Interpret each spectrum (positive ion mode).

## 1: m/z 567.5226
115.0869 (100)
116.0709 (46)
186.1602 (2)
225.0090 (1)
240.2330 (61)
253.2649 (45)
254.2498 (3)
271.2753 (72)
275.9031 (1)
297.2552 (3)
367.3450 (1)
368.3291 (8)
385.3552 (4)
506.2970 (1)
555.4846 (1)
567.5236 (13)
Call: Ranked ion formulas (unconfirmed): C33H67N4O3+, score 0.76. Top candidate: [M+H]+ of C33H66N4O3. Assuming C33H67N4O3+: main product ions: 385.3552 C21H45N4O2+, 368.3291 C21H42N3O2+, 271.2753 C16H35N2O+, 253.2649 C16H33N2+, 240.2330 C15H30NO+, 116.0709 C5H10NO2+, 115.0869 C5H11N2O+. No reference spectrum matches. Retention 11.3 min.

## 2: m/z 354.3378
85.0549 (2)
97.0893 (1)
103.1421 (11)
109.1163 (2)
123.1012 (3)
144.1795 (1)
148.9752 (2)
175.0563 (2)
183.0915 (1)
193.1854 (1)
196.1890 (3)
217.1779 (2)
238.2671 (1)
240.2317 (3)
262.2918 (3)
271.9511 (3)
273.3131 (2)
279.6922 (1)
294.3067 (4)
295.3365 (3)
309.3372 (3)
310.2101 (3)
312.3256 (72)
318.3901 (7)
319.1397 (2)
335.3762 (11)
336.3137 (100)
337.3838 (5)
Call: Tentative composition C22H44NO2+. Some main peaks are unassigned, so the spectrum may be mixed. Retention 11.2 min.

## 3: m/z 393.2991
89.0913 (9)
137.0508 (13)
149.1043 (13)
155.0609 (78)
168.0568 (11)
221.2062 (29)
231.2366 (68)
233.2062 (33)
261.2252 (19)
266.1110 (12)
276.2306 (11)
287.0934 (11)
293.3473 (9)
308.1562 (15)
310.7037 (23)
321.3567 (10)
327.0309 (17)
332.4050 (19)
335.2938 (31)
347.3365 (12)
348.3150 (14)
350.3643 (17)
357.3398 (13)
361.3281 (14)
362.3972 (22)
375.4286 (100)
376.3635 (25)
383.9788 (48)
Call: The ion is C22H42NaO4+. This ion alone may not settle the call. Some main peaks are unassigned, so the spectrum may be mixed. Retention 11.1 min.

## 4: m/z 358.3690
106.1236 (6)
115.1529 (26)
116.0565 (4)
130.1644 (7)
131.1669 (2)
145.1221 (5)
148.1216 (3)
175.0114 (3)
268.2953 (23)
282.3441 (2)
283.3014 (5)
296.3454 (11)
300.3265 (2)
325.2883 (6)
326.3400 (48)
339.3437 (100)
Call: The ion is C22H48NO2+. Retention 11.0 min.

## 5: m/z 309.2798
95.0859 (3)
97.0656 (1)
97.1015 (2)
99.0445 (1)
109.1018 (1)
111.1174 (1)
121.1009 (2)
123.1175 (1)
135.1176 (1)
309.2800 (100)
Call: The ion is C20H37O2+. Retention 11.1 min.
Peak formulas, by exact mass: m/z 95.0859 C7H11+; m/z 97.0656 C6H9O+; m/z 97.1015 C7H13+; m/z 99.0445 C5H7O2+; m/z 109.1018 C8H13+; m/z 111.1174 C8H15+; m/z 121.1009 C9H13+; m/z 123.1175 C9H15+; m/z 135.1176 C10H15+; m/z 309.2800 C20H37O2+ (precursor)

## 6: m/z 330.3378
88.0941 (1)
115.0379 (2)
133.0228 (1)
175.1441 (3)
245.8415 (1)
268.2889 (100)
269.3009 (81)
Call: Tentative composition C20H44NO2+. Some main peaks are unassigned, so the spectrum may be mixed. Retention 10.9 min.

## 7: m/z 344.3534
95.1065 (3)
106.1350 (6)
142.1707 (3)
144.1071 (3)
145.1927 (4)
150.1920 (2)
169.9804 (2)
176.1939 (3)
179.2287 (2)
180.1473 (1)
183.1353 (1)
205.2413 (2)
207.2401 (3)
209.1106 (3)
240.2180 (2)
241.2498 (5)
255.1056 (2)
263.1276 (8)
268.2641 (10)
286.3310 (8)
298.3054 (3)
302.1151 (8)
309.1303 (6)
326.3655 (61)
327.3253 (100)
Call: The ion is C21H46NO2+. Retention 11.1 min.

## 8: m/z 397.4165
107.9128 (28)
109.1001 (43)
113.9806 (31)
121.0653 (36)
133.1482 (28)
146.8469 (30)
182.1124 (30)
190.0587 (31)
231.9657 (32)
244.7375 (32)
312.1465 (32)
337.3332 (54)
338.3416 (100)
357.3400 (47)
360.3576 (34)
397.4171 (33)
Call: Tentative composition C25H53N2O+. Retention 11.4 min.

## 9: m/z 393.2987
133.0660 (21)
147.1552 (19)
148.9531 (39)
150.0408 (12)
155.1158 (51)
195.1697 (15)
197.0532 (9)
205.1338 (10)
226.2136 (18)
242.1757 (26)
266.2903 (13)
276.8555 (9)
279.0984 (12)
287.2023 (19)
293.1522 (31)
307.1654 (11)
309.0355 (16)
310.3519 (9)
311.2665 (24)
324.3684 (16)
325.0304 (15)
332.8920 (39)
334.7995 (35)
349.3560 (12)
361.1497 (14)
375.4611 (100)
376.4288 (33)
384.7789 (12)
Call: The ion is C22H42NaO4+. This ion alone may not settle the call. Some main peaks are unassigned, so the spectrum may be mixed. Retention 10.9 min.

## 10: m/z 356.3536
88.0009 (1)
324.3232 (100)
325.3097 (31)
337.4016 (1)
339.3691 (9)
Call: The ion is C22H46NO2+. Retention 10.9 min.

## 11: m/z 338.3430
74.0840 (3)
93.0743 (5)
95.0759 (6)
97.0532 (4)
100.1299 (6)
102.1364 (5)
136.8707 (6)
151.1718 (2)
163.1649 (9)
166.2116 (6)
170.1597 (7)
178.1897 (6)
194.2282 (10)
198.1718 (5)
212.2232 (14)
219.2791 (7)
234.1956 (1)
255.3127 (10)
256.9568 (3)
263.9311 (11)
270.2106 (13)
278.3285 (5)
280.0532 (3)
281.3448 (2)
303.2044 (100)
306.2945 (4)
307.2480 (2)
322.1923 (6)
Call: Tentative composition C22H44NO+. A better scan would help confirm this. Some main peaks are unassigned, so the spectrum may be mixed. Retention 11.1 min.

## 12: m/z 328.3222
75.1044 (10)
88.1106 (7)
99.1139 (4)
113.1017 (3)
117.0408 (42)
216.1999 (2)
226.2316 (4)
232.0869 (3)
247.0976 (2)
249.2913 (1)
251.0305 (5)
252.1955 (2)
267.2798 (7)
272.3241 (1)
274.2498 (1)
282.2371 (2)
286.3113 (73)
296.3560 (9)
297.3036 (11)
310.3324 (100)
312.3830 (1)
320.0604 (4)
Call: The ion is C20H42NO2+. Some main peaks are unassigned, so the spectrum may be mixed. Retention 11.0 min.

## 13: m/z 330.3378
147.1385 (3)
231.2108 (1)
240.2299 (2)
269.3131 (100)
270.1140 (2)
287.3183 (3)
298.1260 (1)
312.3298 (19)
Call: Tentative composition C20H44NO2+. Some main peaks are unassigned, so the spectrum may be mixed. Retention 11.2 min.

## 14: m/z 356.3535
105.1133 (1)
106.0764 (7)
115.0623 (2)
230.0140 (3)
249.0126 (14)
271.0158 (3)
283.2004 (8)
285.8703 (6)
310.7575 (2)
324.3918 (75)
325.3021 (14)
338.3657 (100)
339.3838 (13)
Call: Tentative composition C22H46NO2+. Some main peaks are unassigned, so the spectrum may be mixed. Retention 11.4 min.

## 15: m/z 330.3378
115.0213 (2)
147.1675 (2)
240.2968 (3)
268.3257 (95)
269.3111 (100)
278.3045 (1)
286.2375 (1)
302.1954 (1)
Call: Tentative composition C20H44NO2+. Some main peaks are unassigned, so the spectrum may be mixed. Retention 11.4 min.

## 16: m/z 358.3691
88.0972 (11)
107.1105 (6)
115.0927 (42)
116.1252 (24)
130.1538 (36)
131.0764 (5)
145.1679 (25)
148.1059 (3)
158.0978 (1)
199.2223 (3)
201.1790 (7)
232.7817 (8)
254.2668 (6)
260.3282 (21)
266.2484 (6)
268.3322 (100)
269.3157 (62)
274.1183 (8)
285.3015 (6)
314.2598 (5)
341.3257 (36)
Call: Tentative composition C22H48NO2+. Some main peaks are unassigned, so the spectrum may be mixed. Retention 11.4 min.

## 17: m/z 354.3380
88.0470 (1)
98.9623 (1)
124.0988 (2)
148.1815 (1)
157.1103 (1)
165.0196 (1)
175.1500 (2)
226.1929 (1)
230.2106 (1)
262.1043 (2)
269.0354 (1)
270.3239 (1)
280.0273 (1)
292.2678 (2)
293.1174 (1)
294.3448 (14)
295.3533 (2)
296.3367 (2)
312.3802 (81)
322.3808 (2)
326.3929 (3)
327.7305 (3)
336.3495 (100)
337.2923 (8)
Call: Tentative composition C22H44NO2+. A better scan would help confirm this. Some main peaks are unassigned, so the spectrum may be mixed. Retention 10.9 min.

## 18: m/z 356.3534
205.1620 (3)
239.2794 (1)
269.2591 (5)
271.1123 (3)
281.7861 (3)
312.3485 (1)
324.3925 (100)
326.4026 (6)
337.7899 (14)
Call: The ion is C22H46NO2+. Some main peaks are unassigned, so the spectrum may be mixed. Retention 11.2 min.

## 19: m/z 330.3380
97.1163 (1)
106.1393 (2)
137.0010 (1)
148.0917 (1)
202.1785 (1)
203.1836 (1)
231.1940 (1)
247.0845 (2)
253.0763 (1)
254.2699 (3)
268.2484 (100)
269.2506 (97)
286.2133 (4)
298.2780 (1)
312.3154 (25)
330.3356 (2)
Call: Tentative composition C20H44NO2+. A better scan would help confirm this. Some main peaks are unassigned, so the spectrum may be mixed. Retention 11.1 min.

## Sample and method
Source: Homo sapiens
MS platform: LTQ Orbitrap Velos
This injection: strain: HEK293T; material: cells; time: 48 h; treatment: viral protein NSP5 C145A mutant plasmid
Data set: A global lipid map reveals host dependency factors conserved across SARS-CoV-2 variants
